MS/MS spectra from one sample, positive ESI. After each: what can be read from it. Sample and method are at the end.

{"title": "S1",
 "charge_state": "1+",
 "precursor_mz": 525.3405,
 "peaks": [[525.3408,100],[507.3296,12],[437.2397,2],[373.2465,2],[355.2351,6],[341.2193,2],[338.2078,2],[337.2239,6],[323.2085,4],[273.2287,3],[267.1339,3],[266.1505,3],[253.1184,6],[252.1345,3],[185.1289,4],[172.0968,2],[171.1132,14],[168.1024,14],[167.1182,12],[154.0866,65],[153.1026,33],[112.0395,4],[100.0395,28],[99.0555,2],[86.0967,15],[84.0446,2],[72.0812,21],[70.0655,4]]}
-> Losses from the precursor: H2O to 507.3296. Best ion formula, uncertain: C25H45N6O6+. RT = 479 s

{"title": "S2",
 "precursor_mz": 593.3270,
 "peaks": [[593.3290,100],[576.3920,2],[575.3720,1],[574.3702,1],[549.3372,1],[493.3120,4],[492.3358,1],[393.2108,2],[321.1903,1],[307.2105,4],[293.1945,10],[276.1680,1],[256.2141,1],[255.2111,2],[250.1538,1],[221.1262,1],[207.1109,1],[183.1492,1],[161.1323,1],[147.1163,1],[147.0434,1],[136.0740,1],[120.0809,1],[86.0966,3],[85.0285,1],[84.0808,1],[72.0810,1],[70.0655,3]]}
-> Losses from the precursor: CO2 to 549.3372. Best ion formula, uncertain: C26H46N6NaO8+. RT = 498 s

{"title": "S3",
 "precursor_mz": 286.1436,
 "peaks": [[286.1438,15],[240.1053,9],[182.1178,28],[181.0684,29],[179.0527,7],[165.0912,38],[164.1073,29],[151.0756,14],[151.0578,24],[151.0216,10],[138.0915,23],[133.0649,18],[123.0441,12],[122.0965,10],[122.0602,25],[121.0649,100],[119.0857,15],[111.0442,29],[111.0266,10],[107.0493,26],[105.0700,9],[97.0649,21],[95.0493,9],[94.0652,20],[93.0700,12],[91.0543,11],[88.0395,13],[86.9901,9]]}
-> Best ion formula, uncertain: C17H20NO3+. RT = 506 s.
Candidates for C17H19NO3 [M+H]+, with the chance of each: 3-(4-hydroxyphenyl)-N-[2-(4-hydroxyphenyl)ethyl]propanamide, O=C(CCc1ccc(O)cc1)NCCc1ccc(O)cc1 21%; other 79%

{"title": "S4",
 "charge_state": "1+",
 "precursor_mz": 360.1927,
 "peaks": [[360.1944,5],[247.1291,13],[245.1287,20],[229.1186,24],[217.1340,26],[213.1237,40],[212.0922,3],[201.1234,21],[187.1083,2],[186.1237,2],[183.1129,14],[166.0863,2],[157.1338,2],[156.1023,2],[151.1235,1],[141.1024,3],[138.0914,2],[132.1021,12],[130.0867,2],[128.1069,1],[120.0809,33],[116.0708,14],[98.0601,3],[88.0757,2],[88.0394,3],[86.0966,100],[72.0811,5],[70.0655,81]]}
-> [M+H]+ of C19H25N3O4; probably Phe-Pro-Pro, NC(Cc1ccccc1)C(=O)N1CCCC1C(=O)N1CCCC1C(=O)O or a near isomer. Likely class: Polypeptides. RT = 484 s.
Candidates for C19H25N3O4 [M+H]+, with the chance of each: Phe-Pro-Pro, NC(Cc1ccccc1)C(=O)N1CCCC1C(=O)N1CCCC1C(=O)O 72%; other 28%

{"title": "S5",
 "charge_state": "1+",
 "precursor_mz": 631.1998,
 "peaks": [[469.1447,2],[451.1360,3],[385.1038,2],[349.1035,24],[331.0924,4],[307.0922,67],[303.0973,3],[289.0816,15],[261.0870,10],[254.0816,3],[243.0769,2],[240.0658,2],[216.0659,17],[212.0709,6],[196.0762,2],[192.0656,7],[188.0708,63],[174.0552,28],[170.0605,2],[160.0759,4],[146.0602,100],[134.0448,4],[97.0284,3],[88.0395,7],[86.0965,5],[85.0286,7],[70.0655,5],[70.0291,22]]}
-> Losses from the precursor: C12H20O10 to 307.0922. [M+H]+ of C26H34N2O16; a weak lead is O=C(O)CC(NC(=O)CC1C(=O)N(C2OC(CO)C(OC3OC(CO)C(O)C(O)C3O)C(O)C2O)c2ccccc21)C(=O)O or something close to it. RT = 497 s.
Candidates for C26H34N2O16 [M+H]+, with the chance of each: O=C(O)CC(NC(=O)CC1C(=O)N(C2OC(CO)C(OC3OC(CO)C(O)C(O)C3O)C(O)C2O)c2ccccc21)C(=O)O 35%; other 65%

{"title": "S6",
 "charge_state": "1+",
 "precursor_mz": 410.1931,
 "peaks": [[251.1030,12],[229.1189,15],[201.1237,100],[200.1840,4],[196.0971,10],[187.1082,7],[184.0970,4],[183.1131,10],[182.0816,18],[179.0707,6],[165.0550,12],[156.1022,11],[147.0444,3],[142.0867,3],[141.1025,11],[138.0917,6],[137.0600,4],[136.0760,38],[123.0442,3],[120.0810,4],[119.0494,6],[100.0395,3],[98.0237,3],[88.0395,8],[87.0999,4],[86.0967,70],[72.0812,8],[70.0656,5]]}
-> C19H28N3O7+; most likely C19H27N3O7 as [M+H]+. No structure assigned. Likely class: Polypeptides. RT = 480 s.
Candidates for C19H27N3O7 [M+H]+, with the chance of each: Asp-Leu-Tyr, CC(C)CC(NC(=O)C(N)CC(=O)O)C(=O)NC(Cc1ccc(O)cc1)C(=O)O 30%; Asp-Ile-Tyr, CCC(C)C(NC(=O)C(N)CC(=O)O)C(=O)NC(Cc1ccc(O)cc1)C(=O)O 7%; other 63%

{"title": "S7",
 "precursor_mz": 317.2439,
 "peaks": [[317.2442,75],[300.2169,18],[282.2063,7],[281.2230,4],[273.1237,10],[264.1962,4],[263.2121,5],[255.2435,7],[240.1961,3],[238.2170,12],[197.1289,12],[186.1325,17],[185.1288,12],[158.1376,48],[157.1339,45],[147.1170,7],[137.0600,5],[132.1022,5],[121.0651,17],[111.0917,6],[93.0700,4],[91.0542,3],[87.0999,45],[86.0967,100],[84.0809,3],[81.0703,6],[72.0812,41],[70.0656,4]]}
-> Losses from the precursor: NH3 to 300.2169. C16H33N2O4+; most likely C16H32N2O4 as [M+H]+. No structure assigned. RT = 479 s

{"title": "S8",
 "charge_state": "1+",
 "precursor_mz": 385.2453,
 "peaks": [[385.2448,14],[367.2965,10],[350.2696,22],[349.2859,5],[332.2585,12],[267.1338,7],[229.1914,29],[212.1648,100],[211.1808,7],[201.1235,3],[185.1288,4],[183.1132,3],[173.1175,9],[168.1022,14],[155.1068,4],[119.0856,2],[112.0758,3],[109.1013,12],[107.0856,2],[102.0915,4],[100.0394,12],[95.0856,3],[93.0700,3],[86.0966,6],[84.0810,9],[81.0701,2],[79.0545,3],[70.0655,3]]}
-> Best ion formula, uncertain: C19H37N4S2+. The call may need more than this one scan. RT = 505 s

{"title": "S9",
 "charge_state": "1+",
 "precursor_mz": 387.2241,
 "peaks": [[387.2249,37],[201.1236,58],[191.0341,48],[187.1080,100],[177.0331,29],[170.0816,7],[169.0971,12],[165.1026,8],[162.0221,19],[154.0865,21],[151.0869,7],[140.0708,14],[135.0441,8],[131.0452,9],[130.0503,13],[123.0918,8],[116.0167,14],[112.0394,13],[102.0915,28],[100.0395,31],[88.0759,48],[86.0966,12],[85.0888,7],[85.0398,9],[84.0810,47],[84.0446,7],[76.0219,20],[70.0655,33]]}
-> Likely Avaroferrin, O=C1CCC(=O)N(O)CCCCCNC(=O)CCC(=O)N(O)CCCCN1 (C17H30N4O6, [M+H]+). Likely class: Macrolactams. RT = 502 s.
Candidates for C17H30N4O6 [M+H]+, with the chance of each: Avaroferrin, O=C1CCC(=O)N(O)CCCCCNC(=O)CCC(=O)N(O)CCCCN1 73%; other 27%

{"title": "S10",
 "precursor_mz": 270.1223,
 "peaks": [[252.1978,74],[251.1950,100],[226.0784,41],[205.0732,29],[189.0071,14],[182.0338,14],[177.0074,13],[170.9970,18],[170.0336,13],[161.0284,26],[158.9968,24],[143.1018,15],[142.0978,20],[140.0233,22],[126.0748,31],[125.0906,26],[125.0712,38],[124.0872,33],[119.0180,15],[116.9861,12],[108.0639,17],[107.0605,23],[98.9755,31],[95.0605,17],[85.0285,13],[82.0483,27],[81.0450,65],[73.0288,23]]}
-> By mass alone: 125.0712 C6H9N2O+, 124.0872 C6H10N3+, 107.0605 C6H7N2+, 81.0450 C4H5N2+, 73.0288 C3H5O2+. RT = 499 s

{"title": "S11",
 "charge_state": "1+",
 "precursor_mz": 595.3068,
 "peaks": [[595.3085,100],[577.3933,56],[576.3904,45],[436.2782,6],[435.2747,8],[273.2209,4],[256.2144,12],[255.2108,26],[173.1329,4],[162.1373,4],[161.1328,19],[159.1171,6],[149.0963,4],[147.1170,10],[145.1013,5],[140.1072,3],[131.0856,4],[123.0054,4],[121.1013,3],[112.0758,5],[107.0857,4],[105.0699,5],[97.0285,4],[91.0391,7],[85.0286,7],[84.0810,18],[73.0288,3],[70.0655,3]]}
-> By mass alone: 161.1328 C12H17+, 147.1170 C11H15+, 91.0391 C3H7O3+, 85.0286 C4H5O2+, 84.0810 C5H10N+. Commonly read as 84.0810 (lysine or pipecolate immonium), though other structures fit. RT = 493 s

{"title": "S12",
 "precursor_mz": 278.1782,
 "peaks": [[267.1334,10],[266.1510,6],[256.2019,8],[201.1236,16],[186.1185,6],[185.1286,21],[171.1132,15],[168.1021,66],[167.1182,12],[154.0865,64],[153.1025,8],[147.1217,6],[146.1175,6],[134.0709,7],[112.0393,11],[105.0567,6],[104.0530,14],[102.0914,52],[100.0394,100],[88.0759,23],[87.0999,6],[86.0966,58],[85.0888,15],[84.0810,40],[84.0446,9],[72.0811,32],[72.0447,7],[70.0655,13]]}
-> By mass alone: 102.0914 C5H12NO+, 88.0759 C4H10NO+, 86.0966 C5H12N+, 84.0810 C5H10N+, 72.0811 C4H10N+. Commonly read as 86.0966 (leucine or isoleucine immonium), 84.0810 (lysine or pipecolate immonium), though other structures fit. Tentative formulas, best first: C13H28NO3S+ (59% of fragment height). RT = 492 s

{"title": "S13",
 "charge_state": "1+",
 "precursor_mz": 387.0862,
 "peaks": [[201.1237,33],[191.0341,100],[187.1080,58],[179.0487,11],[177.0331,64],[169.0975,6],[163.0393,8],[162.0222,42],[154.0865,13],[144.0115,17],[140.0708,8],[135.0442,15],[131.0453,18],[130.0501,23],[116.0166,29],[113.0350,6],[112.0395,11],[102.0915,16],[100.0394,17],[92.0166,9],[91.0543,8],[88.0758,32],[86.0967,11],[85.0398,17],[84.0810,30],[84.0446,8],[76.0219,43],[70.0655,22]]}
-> By mass alone: 130.0501 C5H8NO3+, 100.0394 C4H6NO2+, 88.0758 C4H10NO+, 84.0810 C5H10N+, 70.0655 C4H8N+. Commonly read as 84.0810 (lysine or pipecolate immonium), 70.0655 (proline immonium), though other structures fit. Tentative formulas, best first: C15H19N2O8S+ (100% of fragment height). Top candidate: [M+H]+ of C15H18N2O8S. RT = 500 s

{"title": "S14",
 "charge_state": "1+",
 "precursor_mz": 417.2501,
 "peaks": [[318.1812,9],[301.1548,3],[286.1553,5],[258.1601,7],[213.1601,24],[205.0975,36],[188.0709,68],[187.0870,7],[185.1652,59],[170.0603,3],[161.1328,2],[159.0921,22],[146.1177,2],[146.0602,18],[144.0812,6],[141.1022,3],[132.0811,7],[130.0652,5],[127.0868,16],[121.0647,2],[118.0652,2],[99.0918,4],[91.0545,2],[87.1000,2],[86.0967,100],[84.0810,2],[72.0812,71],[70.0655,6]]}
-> [M+H]+ of C22H32N4O4; a weak lead is CC(C)CC(NC(=O)C(N)C(C)C)C(=O)NC(Cc1c[nH]c2ccccc12)C(=O)O or something close to it. RT = 502 s.
Candidates for C22H32N4O4 [M+H]+, with the chance of each: CC(C)CC(NC(=O)C(N)C(C)C)C(=O)NC(Cc1c[nH]c2ccccc12)C(=O)O 14%; CCC(C)C(NC(=O)C(N)C(C)C)C(=O)NC(Cc1c[nH]c2ccccc12)C(=O)O 5%; other 81%

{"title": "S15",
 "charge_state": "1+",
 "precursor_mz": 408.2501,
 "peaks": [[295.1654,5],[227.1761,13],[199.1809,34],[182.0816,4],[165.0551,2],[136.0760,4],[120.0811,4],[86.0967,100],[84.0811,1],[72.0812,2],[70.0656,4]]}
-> [M+H]+ of C21H33N3O5; a weak lead is Leu-Ile-Tyr, CCC(C)C(NC(=O)C(N)CC(C)C)C(=O)NC(Cc1ccc(O)cc1)C(=O)O or something close to it. Likely class: Polypeptides. RT = 480 s.
Candidates for C21H33N3O5 [M+H]+, with the chance of each: Leu-Leu-Tyr, CC(C)CC(N)C(=O)NC(CC(C)C)C(=O)NC(Cc1ccc(O)cc1)C(=O)O 16%; Ile-Leu-Tyr, CCC(C)C(N)C(=O)NC(CC(C)C)C(=O)NC(Cc1ccc(O)cc1)C(=O)O 9%; Leu-Ile-Tyr, CCC(C)C(NC(=O)C(N)CC(C)C)C(=O)NC(Cc1ccc(O)cc1)C(=O)O 6%; Ile-Ile-Tyr, CCC(C)C(N)C(=O)NC(C(=O)NC(Cc1ccc(O)cc1)C(=O)O)C(C)CC 4%; other 65%

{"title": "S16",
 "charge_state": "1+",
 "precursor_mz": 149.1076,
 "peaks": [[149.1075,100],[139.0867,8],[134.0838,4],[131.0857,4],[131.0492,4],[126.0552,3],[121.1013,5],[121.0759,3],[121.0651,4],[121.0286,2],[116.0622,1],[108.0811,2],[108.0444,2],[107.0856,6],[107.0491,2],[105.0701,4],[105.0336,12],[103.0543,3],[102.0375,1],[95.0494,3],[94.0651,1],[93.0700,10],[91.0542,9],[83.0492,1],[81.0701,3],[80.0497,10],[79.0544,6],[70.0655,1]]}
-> Losses from the precursor: C2H4 to 121.0759. C9H13N2+; most likely C9H12N2 as [M+H]+. No structure assigned. RT = 506 s

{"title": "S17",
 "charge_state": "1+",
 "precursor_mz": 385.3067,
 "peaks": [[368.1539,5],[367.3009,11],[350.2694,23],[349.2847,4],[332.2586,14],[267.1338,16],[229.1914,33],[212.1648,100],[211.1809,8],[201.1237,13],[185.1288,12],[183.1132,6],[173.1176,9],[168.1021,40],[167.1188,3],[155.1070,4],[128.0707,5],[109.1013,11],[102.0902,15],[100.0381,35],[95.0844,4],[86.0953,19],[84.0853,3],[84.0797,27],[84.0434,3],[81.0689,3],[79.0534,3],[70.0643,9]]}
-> Losses from the precursor: H2O + NH3 to 350.2694. Best ion formula, uncertain: C21H41N2O4+. RT = 507 s

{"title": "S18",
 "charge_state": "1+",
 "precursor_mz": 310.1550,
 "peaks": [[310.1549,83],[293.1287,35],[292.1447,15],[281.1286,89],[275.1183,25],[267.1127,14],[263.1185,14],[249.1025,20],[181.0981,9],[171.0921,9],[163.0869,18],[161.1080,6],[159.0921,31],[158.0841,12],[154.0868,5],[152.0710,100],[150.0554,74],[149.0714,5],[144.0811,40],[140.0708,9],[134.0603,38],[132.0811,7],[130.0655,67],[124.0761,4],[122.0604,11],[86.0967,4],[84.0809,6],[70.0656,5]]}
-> Losses from the precursor: NH3 to 293.1287, H2O to 292.1447, H2O + NH3 to 275.1183. [M+H]+ of C18H19N3O2; a weak lead is Cc1ncc(CO)c(C2NCCc3c2[nH]c2ccccc32)c1O or something close to it. RT = 476 s.
Candidates for C18H19N3O2 [M+H]+, with the chance of each: Cc1ncc(CO)c(C2NCCc3c2[nH]c2ccccc32)c1O 39%; Cc1ncc(CO)c(C=NCCc2c[nH]c3ccccc23)c1O 6%; other 55%

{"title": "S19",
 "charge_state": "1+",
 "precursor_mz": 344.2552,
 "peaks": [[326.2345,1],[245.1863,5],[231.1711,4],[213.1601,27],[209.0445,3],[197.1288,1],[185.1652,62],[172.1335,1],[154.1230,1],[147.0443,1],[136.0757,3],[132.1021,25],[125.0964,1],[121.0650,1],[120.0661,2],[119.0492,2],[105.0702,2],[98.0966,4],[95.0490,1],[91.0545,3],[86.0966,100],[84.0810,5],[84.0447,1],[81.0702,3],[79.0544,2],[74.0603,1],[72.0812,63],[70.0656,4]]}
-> [M+H]+ of C17H33N3O4; a weak lead is Val-Leu-Ile, CCC(C)C(NC(=O)C(CC(C)C)NC(=O)C(N)C(C)C)C(=O)O or something close to it. RT = 499 s.
Candidates for C17H33N3O4 [M+H]+, with the chance of each: Val-Ile-Ile, CCC(C)C(NC(=O)C(NC(=O)C(N)C(C)C)C(C)CC)C(=O)O 6%; Val-Ile-Leu, CCC(C)C(NC(=O)C(N)C(C)C)C(=O)NC(CC(C)C)C(=O)O 4%; Val-Leu-Ile, CCC(C)C(NC(=O)C(CC(C)C)NC(=O)C(N)C(C)C)C(=O)O 3%; other 87%

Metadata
Source: Solanum lycopersicum
MS platform: Q Exactive
Preparation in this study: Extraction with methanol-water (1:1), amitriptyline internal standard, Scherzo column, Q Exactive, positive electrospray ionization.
Sample metadata: extract: methanol-water (1:1); method: Scherzo column, positive ESI, Q Exactive; material: Endocarp
Project: Tomato Endophyte Positive Mode
MassIVE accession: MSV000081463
